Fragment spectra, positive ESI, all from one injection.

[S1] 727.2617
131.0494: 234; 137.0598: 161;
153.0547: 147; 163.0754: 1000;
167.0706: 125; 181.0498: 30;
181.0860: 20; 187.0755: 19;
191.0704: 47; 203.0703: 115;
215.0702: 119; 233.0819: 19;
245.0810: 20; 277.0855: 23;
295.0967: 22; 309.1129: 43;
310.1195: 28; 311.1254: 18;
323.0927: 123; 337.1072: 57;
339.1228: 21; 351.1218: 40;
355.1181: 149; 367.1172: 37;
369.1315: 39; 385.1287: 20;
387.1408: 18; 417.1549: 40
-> Best ion formula, uncertain: C37H43O15+. This scan alone may not settle the call. Eluted at 5.2 min.
Peak formulas, by exact mass: 131.0494 C9H7O+; 137.0598 C8H9O2+; 153.0547 C8H9O3+; 163.0754 C10H11O2+; 167.0706 C9H11O3+; 191.0704 C11H11O3+; 203.0703 C12H11O3+; 215.0702 C13H11O3+; 309.1129 C19H17O4+; 323.0927 C19H15O5+; 337.1072 C20H17O5+; 355.1181 C20H19O6+; 417.1549 C22H25O8+

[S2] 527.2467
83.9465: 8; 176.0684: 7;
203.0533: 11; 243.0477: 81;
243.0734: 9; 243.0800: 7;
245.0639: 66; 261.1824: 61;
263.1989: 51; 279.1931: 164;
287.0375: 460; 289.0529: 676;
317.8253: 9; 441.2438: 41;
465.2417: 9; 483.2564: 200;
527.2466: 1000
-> Likely formula C24H40O11 ([M+Na]+, ion C24H40NaO11+). Eluted at 5.1 min.
Peak formulas, by exact mass: 243.0477 C8H12NaO7+; 245.0639 C8H14NaO7+; 261.1824 C15H26NaO2+; 263.1989 C15H28NaO2+; 279.1931 C15H28NaO3+; 287.0375 C9H12NaO9+; 289.0529 C9H14NaO9+; 483.2564 C23H40NaO9+ (CO2 lost); 527.2466 precursor

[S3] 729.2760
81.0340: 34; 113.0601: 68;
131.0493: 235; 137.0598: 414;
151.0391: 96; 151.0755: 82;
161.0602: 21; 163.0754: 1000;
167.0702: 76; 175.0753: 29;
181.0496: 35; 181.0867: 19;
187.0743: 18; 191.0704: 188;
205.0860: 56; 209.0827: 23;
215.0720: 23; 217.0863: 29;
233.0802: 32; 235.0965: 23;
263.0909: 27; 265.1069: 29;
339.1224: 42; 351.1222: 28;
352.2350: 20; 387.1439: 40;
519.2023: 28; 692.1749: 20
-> Best ion formula, uncertain: C37H45O15+. Eluted at 5.1 min.
Peak formulas, by exact mass: 113.0601 C6H9O2+; 131.0493 C9H7O+; 137.0598 C8H9O2+; 151.0391 C8H7O3+; 151.0755 C9H11O2+; 163.0754 C10H11O2+; 167.0702 C9H11O3+; 191.0704 C11H11O3+; 205.0860 C12H13O3+

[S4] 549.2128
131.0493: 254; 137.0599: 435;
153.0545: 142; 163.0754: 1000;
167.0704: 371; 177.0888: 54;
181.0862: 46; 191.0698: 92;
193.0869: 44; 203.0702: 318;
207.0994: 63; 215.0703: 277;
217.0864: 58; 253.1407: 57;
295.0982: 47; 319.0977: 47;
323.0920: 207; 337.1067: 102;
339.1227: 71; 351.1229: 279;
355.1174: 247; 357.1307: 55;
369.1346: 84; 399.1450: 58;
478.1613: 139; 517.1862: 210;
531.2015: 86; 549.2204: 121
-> Best ion formula, uncertain: C31H33O9+. Eluted at 5.2 min.
Peak formulas, by exact mass: 131.0493 C9H7O+; 137.0599 C8H9O2+; 153.0545 C8H9O3+; 163.0754 C10H11O2+; 167.0704 C9H11O3+; 181.0862 C10H13O3+; 193.0869 C11H13O3+; 203.0702 C12H11O3+; 215.0703 C13H11O3+; 217.0864 C13H13O3+; 295.0982 C18H15O4+; 319.0977 C20H15O4+; 323.0920 C19H15O5+; 339.1227 C20H19O5+; 351.1229 C21H19O5+; 355.1174 C20H19O6+; 369.1346 C21H21O6+; 399.1450 C22H23O7+; 517.1862 C30H29O8+ (CH4O lost); 531.2015 C31H31O8+ (H2O lost)

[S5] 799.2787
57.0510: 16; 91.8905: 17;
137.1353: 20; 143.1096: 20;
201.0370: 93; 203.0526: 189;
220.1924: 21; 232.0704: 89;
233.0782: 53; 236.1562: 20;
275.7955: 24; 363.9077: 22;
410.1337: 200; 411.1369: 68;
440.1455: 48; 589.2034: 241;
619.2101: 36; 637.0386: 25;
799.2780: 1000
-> Likely formula C38H48O17 ([M+Na]+, ion C38H48NaO17+). Likely class: Lignan glycosides. Eluted at 5.2 min.
Peak formulas, by exact mass: 201.0370 C6H10NaO6+; 203.0526 C6H12NaO6+; 232.0704 C11H13NaO4+•; 233.0782 C11H14NaO4+; 410.1337 C21H23NaO7+•; 440.1455 C22H25NaO8+•; 799.2780 precursor

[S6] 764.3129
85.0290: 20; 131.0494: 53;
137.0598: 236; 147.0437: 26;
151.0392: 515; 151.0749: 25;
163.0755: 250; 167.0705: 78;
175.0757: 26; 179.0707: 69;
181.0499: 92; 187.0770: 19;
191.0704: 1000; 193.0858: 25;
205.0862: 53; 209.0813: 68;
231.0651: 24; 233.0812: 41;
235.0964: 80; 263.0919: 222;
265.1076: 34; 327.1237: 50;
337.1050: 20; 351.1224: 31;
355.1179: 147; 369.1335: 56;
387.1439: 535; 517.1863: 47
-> Tentatively COc1cc(C2OC(c3cc(OC)c(OC(CO)C(O)c4ccc(OC5OC(CO)C(O)C(O)C5O)c(OC)c4)c(OC)c3)C3COCC23)ccc1O or a related isomer (C37H46O16, [M+NH4]+). Likely class: Lignan glycosides. Eluted at 5.1 min.
Peak formulas, by exact mass: 131.0494 C9H7O+; 137.0598 C8H9O2+; 151.0392 C8H7O3+; 163.0755 C10H11O2+; 167.0705 C9H11O3+; 179.0707 C10H11O3+; 181.0499 C9H9O4+; 191.0704 C11H11O3+; 205.0862 C12H13O3+; 209.0813 C11H13O4+; 233.0812 C13H13O4+; 235.0964 C13H15O4+; 263.0919 C14H15O5+; 327.1237 C19H19O5+; 355.1179 C20H19O6+; 369.1335 C21H21O6+; 387.1439 C21H23O7+

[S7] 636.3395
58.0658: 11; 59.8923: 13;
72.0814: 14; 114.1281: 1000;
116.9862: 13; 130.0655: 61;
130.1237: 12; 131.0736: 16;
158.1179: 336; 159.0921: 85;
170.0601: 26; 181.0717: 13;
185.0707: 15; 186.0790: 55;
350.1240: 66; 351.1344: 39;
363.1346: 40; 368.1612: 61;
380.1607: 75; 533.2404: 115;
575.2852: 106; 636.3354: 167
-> Best ion formula, uncertain: C34H46N5O7+. Eluted at 5.1 min.
Peak formulas, by exact mass: 114.1281 C7H16N+; 130.0655 C9H8N+; 158.1179 C8H16NO2+; 159.0921 C10H11N2+; 350.1240 C17H20NO7+; 363.1346 C21H19N2O4+; 368.1612 C20H22N3O4+; 380.1607 C21H22N3O4+; 533.2404 C29H33N4O6+; 636.3354 precursor

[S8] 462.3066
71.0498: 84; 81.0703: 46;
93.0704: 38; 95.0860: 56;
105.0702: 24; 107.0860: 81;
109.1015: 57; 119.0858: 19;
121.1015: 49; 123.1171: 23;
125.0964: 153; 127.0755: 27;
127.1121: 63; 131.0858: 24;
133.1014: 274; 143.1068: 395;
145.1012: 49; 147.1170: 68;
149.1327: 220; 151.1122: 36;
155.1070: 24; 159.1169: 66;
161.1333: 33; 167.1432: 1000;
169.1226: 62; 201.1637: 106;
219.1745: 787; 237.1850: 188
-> Likely formula C23H40O8 ([M+NH4]+, ion C23H44NO8+). Eluted at 5.2 min.
Peak formulas, by exact mass: 71.0498 C4H7O+; 81.0703 C6H9+; 95.0860 C7H11+; 107.0860 C8H11+; 109.1015 C8H13+; 121.1015 C9H13+; 125.0964 C8H13O+; 127.1121 C8H15O+; 133.1014 C10H13+; 143.1068 C8H15O2+; 145.1012 C11H13+; 147.1170 C11H15+; 149.1327 C11H17+; 159.1169 C12H15+; 167.1432 C11H19O+; 169.1226 C10H17O2+; 201.1637 C15H21+; 219.1745 C15H23O+; 237.1850 C15H25O2+

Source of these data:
Source: Liatris spicata
MS platform: Orbitrap Fusion
Run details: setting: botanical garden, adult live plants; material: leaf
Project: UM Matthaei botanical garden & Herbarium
